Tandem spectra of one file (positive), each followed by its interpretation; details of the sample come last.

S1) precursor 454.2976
454.2977;0.12 [C21H45NO7P+ precursor] / 452.3503;0.03 / 452.2913;0.03 / 451.3707;0.04 / 411.2995;0.03 / 314.2752;0.11 / 313.2766;1.00 [C19H37O3+] / 282.2802;0.04 [C18H36NO+] / 250.1891;0.03 / 173.1335;0.03 / 126.0952;0.03
Annotation: Composition C21H45NO7P+; not identified further. Class: Glycerophospholipids. This scan alone may not settle the call. Estimated probability 0.92. Observed at 7.3 min.

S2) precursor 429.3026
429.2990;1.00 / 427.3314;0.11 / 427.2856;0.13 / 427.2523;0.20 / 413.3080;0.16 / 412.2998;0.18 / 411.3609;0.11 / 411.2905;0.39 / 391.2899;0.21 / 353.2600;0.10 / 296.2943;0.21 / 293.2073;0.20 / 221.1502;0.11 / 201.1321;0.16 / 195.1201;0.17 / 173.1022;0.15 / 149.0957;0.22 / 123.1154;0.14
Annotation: Composition C27H41O4+; not identified further. This scan alone may not settle the call. Observed at 7.3 min.

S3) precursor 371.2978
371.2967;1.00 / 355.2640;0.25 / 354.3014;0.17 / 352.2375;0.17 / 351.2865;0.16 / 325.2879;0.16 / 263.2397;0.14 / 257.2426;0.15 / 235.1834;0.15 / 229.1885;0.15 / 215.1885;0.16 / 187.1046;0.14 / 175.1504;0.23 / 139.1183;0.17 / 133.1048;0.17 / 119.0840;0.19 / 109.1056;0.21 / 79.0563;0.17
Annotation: Tentative composition C25H39O2+. This scan alone may not settle the call. Much of the strong signal is not assigned to this ion. Observed at 7.3 min.

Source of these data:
Organism: Mus musculus
Mass spectrometer: maXis
Study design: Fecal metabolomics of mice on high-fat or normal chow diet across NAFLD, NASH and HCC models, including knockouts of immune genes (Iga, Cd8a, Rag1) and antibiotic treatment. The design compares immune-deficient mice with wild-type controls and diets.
Strain: C57Bl/6
Material: feces
Time: 11 months
Method: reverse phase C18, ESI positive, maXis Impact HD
Antibiotics: none
Genotype: Cd8a knockout
Extract: ethanol-water (9:1)
Treatment: high-fat diet
Health: NASH, HCC, CD8KO
Study: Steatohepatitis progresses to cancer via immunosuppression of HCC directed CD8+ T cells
